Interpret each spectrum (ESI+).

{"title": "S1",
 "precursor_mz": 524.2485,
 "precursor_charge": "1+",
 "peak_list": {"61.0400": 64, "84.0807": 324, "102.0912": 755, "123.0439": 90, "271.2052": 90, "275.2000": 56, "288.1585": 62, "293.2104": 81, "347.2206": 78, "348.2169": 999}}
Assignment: C26H38NO10+; most likely C26H37NO10 as [M+H]+. No structure assigned. Confidence 0.72. RT = 3.9 min.
Peak formulas, by exact mass: 348.2169 C20H30NO4+; 347.2206 C21H31O4+; 293.2104 C18H29O3+; 288.1585 C17H22NO3+; 275.2000 C18H27O2+; 271.2052 C19H27O+; 123.0439 C7H7O2+; 102.0912 C5H12NO+; 84.0807 C5H10N+

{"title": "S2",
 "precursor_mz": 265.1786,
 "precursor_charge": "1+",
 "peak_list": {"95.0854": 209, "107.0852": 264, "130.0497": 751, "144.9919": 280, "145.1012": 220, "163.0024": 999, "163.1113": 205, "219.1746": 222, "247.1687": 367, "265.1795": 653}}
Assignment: Composition C16H25O3+; not identified further. Confidence 0.94. RT = 3.9 min.
Peak formulas, by exact mass: 265.1795 precursor; 247.1687 C16H23O2+ loss of H2O; 219.1746 C15H23O+ loss of CH2O2; 163.1113 C11H15O+; 145.1012 C11H13+; 107.0852 C8H11+; 95.0854 C7H11+

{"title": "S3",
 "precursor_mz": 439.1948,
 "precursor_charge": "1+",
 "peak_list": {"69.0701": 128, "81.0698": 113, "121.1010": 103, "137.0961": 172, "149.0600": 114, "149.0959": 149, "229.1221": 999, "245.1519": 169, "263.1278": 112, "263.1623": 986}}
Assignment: Ion formula probably C20H32NaO9+. This scan alone may not settle the call. Confidence 0.73. RT = 3.9 min.
Peak formulas, by exact mass: 263.1623 C14H24NaO3+; 263.1278 C15H19O4+; 245.1519 C14H22NaO2+; 229.1221 C15H17O2+; 149.0959 C10H13O+; 149.0600 C9H9O2+; 137.0961 C9H13O+; 121.1010 C9H13+; 81.0698 C6H9+; 69.0701 C5H9+

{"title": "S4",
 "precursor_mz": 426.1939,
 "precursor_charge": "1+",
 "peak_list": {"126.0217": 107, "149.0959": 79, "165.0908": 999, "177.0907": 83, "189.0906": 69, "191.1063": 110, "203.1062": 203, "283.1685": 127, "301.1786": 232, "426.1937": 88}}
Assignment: C21H32NO6S+; most likely C21H31NO6S as [M+H]+. No structure assigned. Confidence 0.82. RT = 3.9 min.
Peak formulas, by exact mass: 426.1937 precursor; 301.1786 C19H25O3+; 283.1685 C19H23O2+; 203.1062 C13H15O2+; 191.1063 C12H15O2+; 189.0906 C12H13O2+; 177.0907 C11H13O2+; 165.0908 C10H13O2+; 149.0959 C10H13O+; 126.0217 C2H8NO3S+

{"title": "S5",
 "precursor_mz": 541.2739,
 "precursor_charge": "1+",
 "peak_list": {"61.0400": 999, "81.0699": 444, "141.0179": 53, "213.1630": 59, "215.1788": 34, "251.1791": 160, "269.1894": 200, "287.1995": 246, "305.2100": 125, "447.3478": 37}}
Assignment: Ion formula probably C26H41N2O10+. Another ion of the same compound would help confirm this. Confidence 0.60. RT = 3.9 min.
Peak formulas, by exact mass: 305.2100 C19H29O3+; 287.1995 C19H27O2+; 269.1894 C19H25O+; 251.1791 C19H23+; 213.1630 C16H21+; 141.0179 C6H5O4+; 81.0699 C6H9+

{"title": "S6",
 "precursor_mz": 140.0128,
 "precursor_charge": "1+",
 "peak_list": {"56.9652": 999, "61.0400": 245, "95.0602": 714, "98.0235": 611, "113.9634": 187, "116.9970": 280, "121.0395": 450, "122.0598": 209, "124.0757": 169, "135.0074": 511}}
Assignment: Not annotated. RT = 3.9 min

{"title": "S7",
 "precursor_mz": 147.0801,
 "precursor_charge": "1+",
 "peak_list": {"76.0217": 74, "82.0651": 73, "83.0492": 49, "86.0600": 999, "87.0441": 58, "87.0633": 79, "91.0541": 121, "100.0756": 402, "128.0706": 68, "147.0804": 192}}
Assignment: Ion formula probably C10H11O+. Some main peaks are unassigned, so the spectrum may be mixed. RT = 3.9 min

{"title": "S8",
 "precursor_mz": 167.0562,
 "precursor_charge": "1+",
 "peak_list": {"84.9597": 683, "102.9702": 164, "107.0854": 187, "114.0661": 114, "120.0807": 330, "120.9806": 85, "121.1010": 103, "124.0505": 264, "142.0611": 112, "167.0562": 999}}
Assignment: C6H7N4O2+; most likely C6H6N4O2 as [M+H]+. No structure assigned. Some main peaks are unassigned, so the spectrum may be mixed. RT = 3.9 min

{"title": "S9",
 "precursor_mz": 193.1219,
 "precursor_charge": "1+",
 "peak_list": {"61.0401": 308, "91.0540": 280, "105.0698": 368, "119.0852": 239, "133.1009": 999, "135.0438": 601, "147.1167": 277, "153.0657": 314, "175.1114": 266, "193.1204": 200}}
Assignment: [M+H-H2O]+ of C12H18O3; probably Jasmonic acid, CCC=CCC1C(=O)CCC1CC(=O)O or a near isomer. Confidence 0.75. RT = 3.9 min.
Peak formulas, by exact mass: 193.1204 precursor; 175.1114 C12H15O+ loss of H2O; 147.1167 C11H15+ loss of CH2O2; 135.0438 C8H7O2+ loss of C4H10; 133.1009 C10H13+ loss of C2H4O2; 119.0852 C9H11+ loss of C3H6O2; 105.0698 C8H9+ loss of C4H8O2; 91.0540 C7H7+
Structure candidates for C12H18O3 [M+H-H2O]+, most likely first: Jasmonic acid, CCC=CCC1C(=O)CCC1CC(=O)O 30%; other 70%

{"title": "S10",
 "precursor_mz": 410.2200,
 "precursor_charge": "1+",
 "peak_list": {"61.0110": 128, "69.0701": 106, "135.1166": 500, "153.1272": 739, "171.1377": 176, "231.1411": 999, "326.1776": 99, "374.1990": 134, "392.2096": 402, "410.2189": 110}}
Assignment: C18H36NO7S+; most likely C18H35NO7S as [M+H]+. No structure assigned. Confidence 0.77. RT = 3.9 min.
Peak formulas, by exact mass: 410.2189 precursor; 392.2096 C18H34NO6S+ loss of H2O; 374.1990 C18H32NO5S+ loss of 2 H2O; 326.1776 C17H28NO3S+ loss of CH8O4; 231.1411 C12H23O2S+; 171.1377 C10H19O2+; 153.1272 C10H17O+; 135.1166 C10H15+; 69.0701 C5H9+; 61.0110 C2H5S+

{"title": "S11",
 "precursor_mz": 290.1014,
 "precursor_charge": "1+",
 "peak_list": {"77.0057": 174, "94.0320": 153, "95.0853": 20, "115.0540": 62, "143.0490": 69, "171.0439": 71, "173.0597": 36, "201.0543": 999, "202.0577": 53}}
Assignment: Ion formula probably C15H16NO5+. Confidence 0.75. RT = 4.0 min.
Peak formulas, by exact mass: 201.0543 C12H9O3+ loss of C3H7NO2; 171.0439 C11H7O2+; 143.0490 C10H7O+; 115.0540 C9H7+

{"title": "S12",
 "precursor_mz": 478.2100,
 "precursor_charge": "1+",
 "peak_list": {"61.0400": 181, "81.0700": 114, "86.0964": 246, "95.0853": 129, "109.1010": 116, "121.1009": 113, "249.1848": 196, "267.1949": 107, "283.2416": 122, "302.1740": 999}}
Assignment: Low-mass fragments fit 121.1009 C9H13+, 109.1010 C8H13+, 95.0853 C7H11+, 86.0964 C5H12N+, 81.0700 C6H9+. RT = 4.0 min

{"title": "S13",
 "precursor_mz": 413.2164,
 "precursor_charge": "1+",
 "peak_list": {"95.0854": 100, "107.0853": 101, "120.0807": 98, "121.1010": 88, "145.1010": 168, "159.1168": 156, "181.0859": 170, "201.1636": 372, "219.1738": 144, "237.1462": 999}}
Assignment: C21H33O8+; most likely C21H32O8 as [M+H]+. No structure assigned. Confidence 0.76. RT = 4.0 min.
Peak formulas, by exact mass: 219.1738 C15H23O+; 201.1636 C15H21+; 181.0859 C10H13O3+; 159.1168 C12H15+; 145.1010 C11H13+; 121.1010 C9H13+; 107.0853 C8H11+; 95.0854 C7H11+

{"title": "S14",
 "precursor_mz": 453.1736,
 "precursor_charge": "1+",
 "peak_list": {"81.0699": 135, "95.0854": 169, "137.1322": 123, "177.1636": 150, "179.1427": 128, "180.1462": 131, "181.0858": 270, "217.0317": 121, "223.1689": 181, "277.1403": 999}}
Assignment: Ion formula probably C22H29O10+. This scan alone may not settle the call. Confidence 0.88. RT = 4.0 min.
Peak formulas, by exact mass: 223.1689 C14H23O2+; 181.0858 C10H13O3+; 179.1427 C12H19O+; 177.1636 C13H21+; 137.1322 C10H17+; 95.0854 C7H11+; 81.0699 C6H9+

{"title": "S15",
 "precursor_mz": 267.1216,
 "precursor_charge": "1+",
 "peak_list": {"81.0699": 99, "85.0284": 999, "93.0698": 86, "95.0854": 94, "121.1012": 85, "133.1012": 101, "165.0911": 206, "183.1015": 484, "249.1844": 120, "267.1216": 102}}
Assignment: Formula candidates: C14H19O5+ (score 0.60, explains 88%). Under C14H19O5+: main product ions: 183.1015 C10H15O3+, 165.0911 C10H13O2+, 133.1012 C10H13+, 121.1012 C9H13+, 95.0854 C7H11+, 93.0698 C7H9+, 85.0284 C4H5O2+, 81.0699 C6H9+. RT = 4.0 min

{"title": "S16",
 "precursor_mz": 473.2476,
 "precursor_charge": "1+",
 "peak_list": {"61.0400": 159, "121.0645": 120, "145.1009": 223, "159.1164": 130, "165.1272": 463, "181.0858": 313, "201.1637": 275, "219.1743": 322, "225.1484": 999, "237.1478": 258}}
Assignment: Low-mass fragments fit 165.1272 C11H17O+, 159.1164 C12H15+, 145.1009 C11H13+, 121.0645 C8H9O+. Formula candidates: C22H37N2O9+ (score 0.28, explains 100%). RT = 4.0 min

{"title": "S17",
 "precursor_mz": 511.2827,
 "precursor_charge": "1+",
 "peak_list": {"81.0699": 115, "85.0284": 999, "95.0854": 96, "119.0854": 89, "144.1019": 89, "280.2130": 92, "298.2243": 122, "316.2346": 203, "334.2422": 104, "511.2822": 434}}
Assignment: Low-mass fragments fit 144.1019 C7H14NO2+, 119.0854 C9H11+, 95.0854 C7H11+, 85.0284 C4H5O2+, 81.0699 C6H9+. Formula candidates: C26H43N2O6S+ (score 0.36, explains 91%). RT = 4.0 min

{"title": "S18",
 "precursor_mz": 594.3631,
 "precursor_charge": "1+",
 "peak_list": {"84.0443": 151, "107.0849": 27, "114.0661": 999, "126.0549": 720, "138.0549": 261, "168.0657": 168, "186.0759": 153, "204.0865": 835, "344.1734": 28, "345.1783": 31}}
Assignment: Composition C32H52NO9+; not identified further. Confidence 0.97. RT = 4.0 min.
Peak formulas, by exact mass: 204.0865 C8H14NO5+; 186.0759 C8H12NO4+; 168.0657 C8H10NO3+; 138.0549 C7H8NO2+; 126.0549 C6H8NO2+; 84.0443 C4H6NO+

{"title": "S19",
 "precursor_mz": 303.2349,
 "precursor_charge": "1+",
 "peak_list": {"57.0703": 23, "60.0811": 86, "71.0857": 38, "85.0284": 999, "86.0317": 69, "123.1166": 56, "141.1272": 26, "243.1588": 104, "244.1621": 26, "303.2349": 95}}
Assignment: Low-mass fragments fit 85.0284 C4H5O2+, 60.0811 C3H10N+. Formula candidates: C17H35O2S+ (score 0.46, explains 61%). RT = 4.0 min

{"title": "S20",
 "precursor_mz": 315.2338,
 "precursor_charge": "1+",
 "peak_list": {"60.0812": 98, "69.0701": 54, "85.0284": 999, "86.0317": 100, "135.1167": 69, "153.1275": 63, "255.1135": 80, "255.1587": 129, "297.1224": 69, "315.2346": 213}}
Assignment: Formula candidates: C18H35O2S+ (score 0.54, explains 61%). Under C18H35O2S+: peaks explained: 153.1275 C10H17O+, 135.1167 C10H15+, 85.0284 C4H5O2+, 69.0701 C5H9+. RT = 4.0 min

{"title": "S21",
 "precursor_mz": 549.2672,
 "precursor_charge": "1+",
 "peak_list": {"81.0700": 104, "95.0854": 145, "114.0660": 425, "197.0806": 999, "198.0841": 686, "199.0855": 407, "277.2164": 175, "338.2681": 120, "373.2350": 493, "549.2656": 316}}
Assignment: C27H42NaO10+; most likely C27H42O10 as [M+Na]+. No structure assigned. Likely class: Steroids and steroid derivatives. This scan alone may not settle the call. Confidence 0.86. RT = 4.0 min.
Peak formulas, by exact mass: 549.2656 precursor; 373.2350 C21H34NaO4+; 277.2164 C18H29O2+; 197.0806 C10H13O4+; 95.0854 C7H11+; 81.0700 C6H9+

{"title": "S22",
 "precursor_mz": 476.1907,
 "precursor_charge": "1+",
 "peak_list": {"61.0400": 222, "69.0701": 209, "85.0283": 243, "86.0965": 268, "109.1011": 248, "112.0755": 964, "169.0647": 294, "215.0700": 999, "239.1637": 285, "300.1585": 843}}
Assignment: C24H30NO9+; most likely C24H29NO9 as [M+H]+. No structure assigned. Confidence 0.80. RT = 4.0 min.
Peak formulas, by exact mass: 300.1585 C18H22NO3+; 239.1637 C14H23O3+; 215.0700 C13H11O3+; 169.0647 C12H9O+; 112.0755 C6H10NO+; 109.1011 C8H13+; 86.0965 C5H12N+; 85.0283 C4H5O2+; 69.0701 C5H9+

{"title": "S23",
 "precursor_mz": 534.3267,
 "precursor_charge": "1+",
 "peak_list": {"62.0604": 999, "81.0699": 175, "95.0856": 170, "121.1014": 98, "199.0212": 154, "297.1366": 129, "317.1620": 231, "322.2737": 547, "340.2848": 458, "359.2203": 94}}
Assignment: C26H48NO10+; most likely C26H47NO10 as [M+H]+. No structure assigned. Confidence 0.76. RT = 4.0 min.
Peak formulas, by exact mass: 340.2848 C20H38NO3+; 322.2737 C20H36NO2+; 121.1014 C9H13+; 95.0856 C7H11+; 81.0699 C6H9+; 62.0604 C2H8NO+

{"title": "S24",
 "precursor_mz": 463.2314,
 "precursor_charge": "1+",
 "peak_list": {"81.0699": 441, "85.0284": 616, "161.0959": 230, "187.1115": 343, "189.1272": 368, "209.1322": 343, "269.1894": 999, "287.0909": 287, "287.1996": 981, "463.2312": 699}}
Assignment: C25H35O8+; most likely C25H34O8 as [M+H]+. No structure assigned. Confidence 0.73. RT = 4.0 min.
Peak formulas, by exact mass: 463.2312 precursor; 287.1996 C19H27O2+; 287.0909 C16H15O5+; 269.1894 C19H25O+; 209.1322 C16H17+; 189.1272 C13H17O+; 187.1115 C13H15O+; 161.0959 C11H13O+; 85.0284 C4H5O2+; 81.0699 C6H9+
Structure candidates for C25H34O8 [M+H]+, most likely first: 6-dehydrotestosterone 17-glucosiduronic acid, CC12CCC(=O)C=C1C=CC1C2CCC2(C)C(OC3OC(C(=O)O)C(O)C(O)C3O)CCC12 7%; CC12CCC3C(CC=C4C=C(OC5OC(C(=O)O)C(O)C(O)C5O)CCC43C)C1CCC2=O 5%; other 88%

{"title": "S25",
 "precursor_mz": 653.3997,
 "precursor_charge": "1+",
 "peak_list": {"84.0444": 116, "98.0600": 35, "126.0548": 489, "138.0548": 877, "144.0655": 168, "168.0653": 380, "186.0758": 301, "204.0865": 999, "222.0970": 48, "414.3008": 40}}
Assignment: Tentatively CC(=O)NC1C(OC2CCC3(C)C(C2)CC(O)C2C3CCC3(C)C(C(C)CCC(=O)NCC(=O)O)CCC23)OC(CO)C(O)C1O or a related isomer (C34H56N2O10, [M+H]+). Confidence 0.51. RT = 4.0 min.
Peak formulas, by exact mass: 414.3008 C26H40NO3+; 222.0970 C8H16NO6+; 204.0865 C8H14NO5+; 186.0758 C8H12NO4+; 168.0653 C8H10NO3+; 144.0655 C6H10NO3+; 138.0548 C7H8NO2+; 126.0548 C6H8NO2+; 84.0444 C4H6NO+
Structure candidates for C34H56N2O10 [M+H]+, most likely first: CC(=O)NC1C(OC2CC3CC(O)CCC3(C)C3CCC4(C)C(C(C)CCC(=O)NCC(=O)O)CCC4C23)OC(CO)C(O)C1O 30%; CC(=O)NC1C(OC2CCC3(C)C(C2)CC(O)C2C3CCC3(C)C(C(C)CCC(=O)NCC(=O)O)CCC23)OC(CO)C(O)C1O 20%; other 50%

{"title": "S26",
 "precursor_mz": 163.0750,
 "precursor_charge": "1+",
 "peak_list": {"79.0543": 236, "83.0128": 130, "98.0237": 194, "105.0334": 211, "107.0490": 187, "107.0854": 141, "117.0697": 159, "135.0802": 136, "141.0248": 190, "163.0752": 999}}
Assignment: Losses from the precursor: CO to 135.0802, CH2O2 to 117.0697. Low-mass fragments fit 135.0802 C9H11O+, 117.0697 C9H9+, 107.0854 C8H11+, 107.0490 C7H7O+, 83.0128 C4H3O2+, 79.0543 C6H7+. RT = 4.1 min

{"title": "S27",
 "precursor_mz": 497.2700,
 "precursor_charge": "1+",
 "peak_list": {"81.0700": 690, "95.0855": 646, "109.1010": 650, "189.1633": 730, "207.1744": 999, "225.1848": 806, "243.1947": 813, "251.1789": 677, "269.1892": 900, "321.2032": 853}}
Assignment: Low-mass fragments fit 109.1010 C8H13+, 95.0855 C7H11+, 81.0700 C6H9+. RT = 4.1 min

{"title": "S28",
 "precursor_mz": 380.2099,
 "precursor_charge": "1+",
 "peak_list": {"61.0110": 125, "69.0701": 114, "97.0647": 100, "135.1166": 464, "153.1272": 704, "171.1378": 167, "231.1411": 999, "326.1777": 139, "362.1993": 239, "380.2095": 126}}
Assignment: Ion formula probably C17H34NO6S+. Confidence 0.58. RT = 4.1 min.
Peak formulas, by exact mass: 380.2095 precursor; 362.1993 C17H32NO5S+ loss of H2O; 326.1777 C17H28NO3S+ loss of 3 H2O; 231.1411 C12H23O2S+; 171.1378 C10H19O2+; 153.1272 C10H17O+; 135.1166 C10H15+; 97.0647 C6H9O+; 69.0701 C5H9+; 61.0110 C2H5S+

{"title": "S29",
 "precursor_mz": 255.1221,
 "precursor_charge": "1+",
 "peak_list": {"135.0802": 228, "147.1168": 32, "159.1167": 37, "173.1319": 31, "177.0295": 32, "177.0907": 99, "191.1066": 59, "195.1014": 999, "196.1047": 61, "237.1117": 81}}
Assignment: Tentatively 3,4-dimethyl-5-carboxyethyl-2-furanbutanoic acid, Cc1c(CCCC(=O)O)oc(CCC(=O)O)c1C or a related isomer (C13H18O5, [M+H]+). Confidence 0.51. RT = 4.1 min.
Peak formulas, by exact mass: 237.1117 C13H17O4+ loss of H2O; 195.1014 C11H15O3+ loss of C2H4O2; 191.1066 C12H15O2+ loss of CH2O2 + H2O; 177.0907 C11H13O2+ loss of C2H6O3; 135.0802 C9H11O+
Structure candidates for C13H18O5 [M+H]+, most likely first: 3,4-dimethyl-5-carboxyethyl-2-furanbutanoic acid, Cc1c(CCCC(=O)O)oc(CCC(=O)O)c1C 33%; 4-methyl-5-carboxyethyl-2-furanpentanoic acid, Cc1cc(CCCCC(=O)O)oc1CCC(=O)O 19%; other 48%

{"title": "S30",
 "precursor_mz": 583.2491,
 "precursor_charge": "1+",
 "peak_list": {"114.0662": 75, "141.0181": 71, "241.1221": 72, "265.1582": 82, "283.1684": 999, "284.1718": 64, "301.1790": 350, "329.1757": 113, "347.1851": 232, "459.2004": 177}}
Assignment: Low-mass fragments fit 141.0181 C6H5O4+, 114.0662 C4H8N3O+. RT = 4.1 min

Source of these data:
Organism: Homo sapiens
Mass spectrometer: Q Exactive
Preparation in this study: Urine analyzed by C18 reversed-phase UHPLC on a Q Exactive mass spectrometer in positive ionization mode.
Material: urine
Method: C18 RP-UHPLC positive mode, Q Exactive
Clinical group: type 1 diabetes
Data set: SEED Grants - - Urine
Tags: GNPS, Urine, SEED Grants, Metabolomics
Accession: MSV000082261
